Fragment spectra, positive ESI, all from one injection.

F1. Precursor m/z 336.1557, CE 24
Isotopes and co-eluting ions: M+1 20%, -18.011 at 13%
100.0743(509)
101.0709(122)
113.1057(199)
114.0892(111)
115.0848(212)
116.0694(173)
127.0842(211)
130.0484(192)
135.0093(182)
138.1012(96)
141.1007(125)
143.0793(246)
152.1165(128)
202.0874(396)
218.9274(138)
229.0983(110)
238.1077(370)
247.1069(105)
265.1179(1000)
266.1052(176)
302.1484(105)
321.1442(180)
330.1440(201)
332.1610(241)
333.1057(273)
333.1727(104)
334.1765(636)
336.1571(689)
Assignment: Fragments with one fitting formula: 152.1165 C8H14N3+, 138.1012 C7H12N3+, 130.0484 C5H8NO3+, 116.0694 C5H10NO2+, 115.0848 C5H11N2O+, 113.1057 C6H13N2+, 101.0709 C4H9N2O+. No formula scored well. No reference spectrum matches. It comes off at 15.6 min.

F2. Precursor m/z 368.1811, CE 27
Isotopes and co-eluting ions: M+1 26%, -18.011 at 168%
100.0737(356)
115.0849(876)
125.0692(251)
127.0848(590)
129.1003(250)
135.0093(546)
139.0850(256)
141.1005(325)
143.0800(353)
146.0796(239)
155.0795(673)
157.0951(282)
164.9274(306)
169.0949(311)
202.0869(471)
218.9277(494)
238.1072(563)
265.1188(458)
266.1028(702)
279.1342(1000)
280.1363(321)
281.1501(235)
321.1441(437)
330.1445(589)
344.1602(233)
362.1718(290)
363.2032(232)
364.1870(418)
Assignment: Fragments with one fitting formula: 146.0796 C6H12NO3+, 143.0800 C6H11N2O2+, 115.0849 C5H11N2O+. No formula scored well. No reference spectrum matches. It comes off at 15.6 min.

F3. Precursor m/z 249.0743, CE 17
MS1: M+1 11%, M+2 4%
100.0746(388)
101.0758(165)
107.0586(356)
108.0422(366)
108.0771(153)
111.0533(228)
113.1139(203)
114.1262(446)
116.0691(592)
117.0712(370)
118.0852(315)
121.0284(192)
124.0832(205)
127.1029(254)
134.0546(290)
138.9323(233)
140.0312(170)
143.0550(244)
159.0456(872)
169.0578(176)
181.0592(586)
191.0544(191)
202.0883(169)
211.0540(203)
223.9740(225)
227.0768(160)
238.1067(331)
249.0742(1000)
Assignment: Fragments with one fitting formula: 118.0852 C5H12NO2+, 116.0691 C5H10NO2+, 107.0586 C6H7N2+. No formula scored well. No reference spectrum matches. It comes off at 15.5 min.

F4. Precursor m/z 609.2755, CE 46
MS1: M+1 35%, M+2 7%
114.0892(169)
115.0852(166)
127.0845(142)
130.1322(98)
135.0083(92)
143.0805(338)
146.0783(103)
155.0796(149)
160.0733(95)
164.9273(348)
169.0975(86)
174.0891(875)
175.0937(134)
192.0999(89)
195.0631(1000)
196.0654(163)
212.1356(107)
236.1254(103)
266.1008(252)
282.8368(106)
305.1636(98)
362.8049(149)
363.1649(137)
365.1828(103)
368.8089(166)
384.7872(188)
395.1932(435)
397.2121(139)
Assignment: Tentatively Reserpine, COC(=O)C1C2CC3c4[nH]c5cc(OC)ccc5c4CCN3CC2CC(OC(=O)c2cc(OC)c(OC)c(OC)c2)C1OC (C33H40N2O9, [M+H]+). Estimated probability 0.61. It comes off at 15.6 min.
Chance of each structure for C33H40N2O9 [M+H]+: Reserpine, COC(=O)C1C2CC3c4[nH]c5cc(OC)ccc5c4CCN3CC2CC(OC(=O)c2cc(OC)c(OC)c(OC)c2)C1OC 61%; Methoserpidine, COC(=O)C1C2CC3c4[nH]c5ccc(OC)cc5c4CCN3CC2CC(OC(=O)c2cc(OC)c(OC)c(OC)c2)C1OC 12%; none of these 27%
Peak formulas, by exact mass: 115.0852 C5H11N2O+; 143.0805 C6H11N2O2+; 155.0796 C7H11N2O2+; 174.0891 C11H12NO+; 192.0999 C11H14NO2+; 195.0631 C10H11O4+; 236.1254 C13H18NO3+; 266.1008 C13H16NO5+; 305.1636 C20H21N2O+; 363.1649 C19H25NO6+•; 365.1828 C22H25N2O3+; 395.1932 C23H27N2O4+; 397.2121 C28H29O2+

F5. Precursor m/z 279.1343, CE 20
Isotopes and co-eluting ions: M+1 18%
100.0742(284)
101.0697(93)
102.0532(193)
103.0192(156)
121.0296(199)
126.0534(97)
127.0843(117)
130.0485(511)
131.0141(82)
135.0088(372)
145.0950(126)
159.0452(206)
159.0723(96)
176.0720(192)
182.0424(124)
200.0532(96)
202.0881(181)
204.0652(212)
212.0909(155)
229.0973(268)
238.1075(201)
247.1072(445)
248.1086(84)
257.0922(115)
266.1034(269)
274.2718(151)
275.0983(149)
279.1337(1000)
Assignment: Losses from the precursor: CH4O to 247.1072. Fragments with one fitting formula: 145.0950 C6H13N2O2+, 130.0485 C5H8NO3+, 102.0532 C4H8NO2+, 101.0697 C4H9N2O+. No formula scored well. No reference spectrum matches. It comes off at 15.6 min.

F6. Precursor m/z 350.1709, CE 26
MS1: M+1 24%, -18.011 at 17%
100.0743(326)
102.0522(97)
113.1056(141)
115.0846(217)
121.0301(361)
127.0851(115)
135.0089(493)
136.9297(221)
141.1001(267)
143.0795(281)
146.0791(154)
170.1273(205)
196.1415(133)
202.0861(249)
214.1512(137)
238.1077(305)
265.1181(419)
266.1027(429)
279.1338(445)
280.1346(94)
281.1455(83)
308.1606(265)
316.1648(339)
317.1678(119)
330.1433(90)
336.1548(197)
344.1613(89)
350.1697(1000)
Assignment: Losses from the precursor: C2H2O to 308.1606. Fragments with one fitting formula: 146.0791 C6H12NO3+, 143.0795 C6H11N2O2+, 113.1056 C6H13N2+. No formula scored well. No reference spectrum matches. It comes off at 15.6 min.

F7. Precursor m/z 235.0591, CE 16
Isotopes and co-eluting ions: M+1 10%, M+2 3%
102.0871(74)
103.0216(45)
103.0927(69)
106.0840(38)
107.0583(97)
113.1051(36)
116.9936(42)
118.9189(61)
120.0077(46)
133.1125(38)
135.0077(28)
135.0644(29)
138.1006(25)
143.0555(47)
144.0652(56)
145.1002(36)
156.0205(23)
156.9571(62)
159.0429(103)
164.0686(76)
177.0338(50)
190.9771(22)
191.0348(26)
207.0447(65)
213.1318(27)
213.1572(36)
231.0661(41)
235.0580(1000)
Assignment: Fragments with one fitting formula: 144.0652 C6H10NO3+. No formula scored well. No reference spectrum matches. It comes off at 15.7 min.

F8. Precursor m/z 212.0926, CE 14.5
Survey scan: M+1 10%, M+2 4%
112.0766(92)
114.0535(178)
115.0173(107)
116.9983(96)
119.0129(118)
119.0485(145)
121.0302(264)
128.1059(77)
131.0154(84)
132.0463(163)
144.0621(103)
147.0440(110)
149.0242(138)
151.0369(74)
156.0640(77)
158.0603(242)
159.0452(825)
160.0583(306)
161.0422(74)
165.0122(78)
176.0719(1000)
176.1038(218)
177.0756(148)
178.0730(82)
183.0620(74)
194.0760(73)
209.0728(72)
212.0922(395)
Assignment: Losses from the precursor: 2 H2O to 176.0719, 3 H2O to 158.0603, C3H9NO2 to 121.0302. No formula scored well. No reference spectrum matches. It comes off at 15.7 min.

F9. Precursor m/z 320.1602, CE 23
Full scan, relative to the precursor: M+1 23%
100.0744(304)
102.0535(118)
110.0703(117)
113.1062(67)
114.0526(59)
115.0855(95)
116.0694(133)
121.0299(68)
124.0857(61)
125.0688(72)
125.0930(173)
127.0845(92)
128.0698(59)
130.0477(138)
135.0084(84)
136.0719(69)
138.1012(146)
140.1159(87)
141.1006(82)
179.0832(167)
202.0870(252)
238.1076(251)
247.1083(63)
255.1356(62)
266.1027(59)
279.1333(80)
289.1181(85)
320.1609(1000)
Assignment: Losses from the precursor: CH5N to 289.1181. Fragments with one fitting formula: 138.1012 C7H12N3+, 128.0698 C6H10NO2+, 124.0857 C6H10N3+, 116.0694 C5H10NO2+, 115.0855 C5H11N2O+, 113.1062 C6H13N2+, 102.0535 C4H8NO2+. No formula scored well. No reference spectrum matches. It comes off at 15.6 min.

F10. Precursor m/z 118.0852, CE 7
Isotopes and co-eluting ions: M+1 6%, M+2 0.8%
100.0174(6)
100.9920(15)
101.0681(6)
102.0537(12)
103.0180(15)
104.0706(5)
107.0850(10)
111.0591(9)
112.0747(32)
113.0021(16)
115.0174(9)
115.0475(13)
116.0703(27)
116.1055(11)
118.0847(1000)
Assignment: Ion formula C5H12NO2+; adduct and structure open. It comes off at 15.5 min.

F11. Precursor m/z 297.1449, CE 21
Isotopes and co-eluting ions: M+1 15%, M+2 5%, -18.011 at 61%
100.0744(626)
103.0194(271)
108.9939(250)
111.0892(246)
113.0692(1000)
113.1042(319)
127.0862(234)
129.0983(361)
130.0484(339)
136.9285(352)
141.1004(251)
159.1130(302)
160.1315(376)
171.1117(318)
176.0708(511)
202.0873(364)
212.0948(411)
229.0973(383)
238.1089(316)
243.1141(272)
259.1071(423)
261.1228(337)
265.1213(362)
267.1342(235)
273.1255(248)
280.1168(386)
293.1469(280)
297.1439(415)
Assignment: Losses from the precursor: CH2O to 267.1342, 2 H2O to 261.1228, 3 H2O to 243.1141. Fragments with one fitting formula: 130.0484 C5H8NO3+, 127.0862 C6H11N2O+, 113.0692 C5H9N2O+. No formula scored well. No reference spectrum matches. It comes off at 15.5 min.

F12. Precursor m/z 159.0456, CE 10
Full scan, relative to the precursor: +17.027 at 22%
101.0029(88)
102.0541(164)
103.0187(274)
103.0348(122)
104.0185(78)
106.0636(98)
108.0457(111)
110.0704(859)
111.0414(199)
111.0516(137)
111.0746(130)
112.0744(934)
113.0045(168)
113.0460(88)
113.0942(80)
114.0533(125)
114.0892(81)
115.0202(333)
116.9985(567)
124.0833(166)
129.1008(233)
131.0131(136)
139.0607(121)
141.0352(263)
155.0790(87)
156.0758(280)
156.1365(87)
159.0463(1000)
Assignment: Losses from the precursor: H2O to 141.0352, C3H6 to 116.9985, C2H6O to 113.0045, CH4S to 111.0414. No formula scored well. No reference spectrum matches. It comes off at 15.5 min.

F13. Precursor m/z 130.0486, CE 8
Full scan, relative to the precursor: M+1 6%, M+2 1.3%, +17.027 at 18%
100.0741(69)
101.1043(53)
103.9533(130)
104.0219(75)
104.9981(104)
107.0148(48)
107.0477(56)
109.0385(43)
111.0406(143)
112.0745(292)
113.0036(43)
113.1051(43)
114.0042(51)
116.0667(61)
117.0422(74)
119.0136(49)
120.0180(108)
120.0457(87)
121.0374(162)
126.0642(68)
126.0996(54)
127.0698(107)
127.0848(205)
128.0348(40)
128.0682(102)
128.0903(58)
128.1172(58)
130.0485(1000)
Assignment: Best ion formula, uncertain: C5H8NO3+. It comes off at 15.5 min.

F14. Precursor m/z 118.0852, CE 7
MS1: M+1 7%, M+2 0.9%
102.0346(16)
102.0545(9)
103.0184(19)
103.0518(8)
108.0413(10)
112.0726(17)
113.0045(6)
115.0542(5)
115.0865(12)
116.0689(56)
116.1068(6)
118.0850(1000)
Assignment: Ion formula C5H12NO2+; adduct and structure open. This scan alone may not settle the call. It comes off at 15.7 min.

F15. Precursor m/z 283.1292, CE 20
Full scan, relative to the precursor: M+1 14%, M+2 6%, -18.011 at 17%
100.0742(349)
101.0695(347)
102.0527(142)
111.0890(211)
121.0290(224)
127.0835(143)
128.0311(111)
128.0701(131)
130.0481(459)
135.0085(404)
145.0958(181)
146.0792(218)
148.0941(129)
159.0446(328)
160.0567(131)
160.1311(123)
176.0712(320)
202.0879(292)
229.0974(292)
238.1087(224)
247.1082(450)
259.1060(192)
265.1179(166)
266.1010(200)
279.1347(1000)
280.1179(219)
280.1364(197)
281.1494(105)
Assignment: Likely metal adduct ion. Estimated probability 0.54. It comes off at 15.7 min.

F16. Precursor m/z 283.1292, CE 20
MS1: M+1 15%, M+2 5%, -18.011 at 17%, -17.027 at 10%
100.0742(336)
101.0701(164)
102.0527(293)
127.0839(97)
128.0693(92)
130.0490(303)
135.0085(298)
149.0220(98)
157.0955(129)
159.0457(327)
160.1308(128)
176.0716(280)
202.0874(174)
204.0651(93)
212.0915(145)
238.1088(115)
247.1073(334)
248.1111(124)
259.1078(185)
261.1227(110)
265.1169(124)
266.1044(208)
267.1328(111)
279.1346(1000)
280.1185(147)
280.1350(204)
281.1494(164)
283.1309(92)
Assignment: Likely metal adduct ion. Estimated probability 0.54. It comes off at 15.5 min.

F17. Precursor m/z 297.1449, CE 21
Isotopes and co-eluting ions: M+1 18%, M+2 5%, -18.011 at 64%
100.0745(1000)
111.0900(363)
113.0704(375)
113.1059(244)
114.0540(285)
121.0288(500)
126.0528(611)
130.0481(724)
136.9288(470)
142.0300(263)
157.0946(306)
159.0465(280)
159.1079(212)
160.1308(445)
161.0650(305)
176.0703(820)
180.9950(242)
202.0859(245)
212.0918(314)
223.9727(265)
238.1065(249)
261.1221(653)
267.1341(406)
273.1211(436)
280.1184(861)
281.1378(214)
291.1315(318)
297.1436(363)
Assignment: Losses from the precursor: NH3 to 280.1184, CH2O to 267.1341. Fragments with one fitting formula: 114.0540 C5H8NO2+, 113.1059 C6H13N2+, 113.0704 C5H9N2O+, 111.0900 C6H11N2+. No formula scored well. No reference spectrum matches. It comes off at 15.7 min.

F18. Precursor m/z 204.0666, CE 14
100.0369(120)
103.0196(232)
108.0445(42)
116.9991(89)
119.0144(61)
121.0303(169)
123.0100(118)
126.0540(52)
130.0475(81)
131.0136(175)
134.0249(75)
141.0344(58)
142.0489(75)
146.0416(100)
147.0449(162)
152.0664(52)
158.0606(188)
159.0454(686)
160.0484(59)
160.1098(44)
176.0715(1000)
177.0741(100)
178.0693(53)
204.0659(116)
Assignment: Losses from the precursor: CO to 176.0715, CH3NO to 159.0454, CH2O2 to 158.0606. Candidate ion formulas, none certain: C8H14NO3S+ 0.61. Under C8H14NO3S+: assigned ions: 176.0715 C7H14NO2S+, 159.0454 C7H11O2S+, 142.0489 C6H8NO3+, 134.0249 C4H8NO2S+, 126.0540 C6H8NO2+, 123.0100 C3H7O3S+, 121.0303 C4H9O2S+, 119.0144 C4H7O2S+, 116.9991 C4H5O2S+, 103.0196 C4H7OS+. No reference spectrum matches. It comes off at 15.6 min.

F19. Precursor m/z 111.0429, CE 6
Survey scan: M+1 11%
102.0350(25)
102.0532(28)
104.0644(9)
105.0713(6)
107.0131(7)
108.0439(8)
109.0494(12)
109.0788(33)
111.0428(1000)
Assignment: No formula scored well. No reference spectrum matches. It comes off at 15.6 min.

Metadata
Source: Homo sapiens
Instrument: Agilent 6550 QTOF
Sample metadata: clinical group: unexplained infertility; material: follicular fluid; method: HILIC positive mode; fertility status: UI; sample source: Follicular fluid
Dataset: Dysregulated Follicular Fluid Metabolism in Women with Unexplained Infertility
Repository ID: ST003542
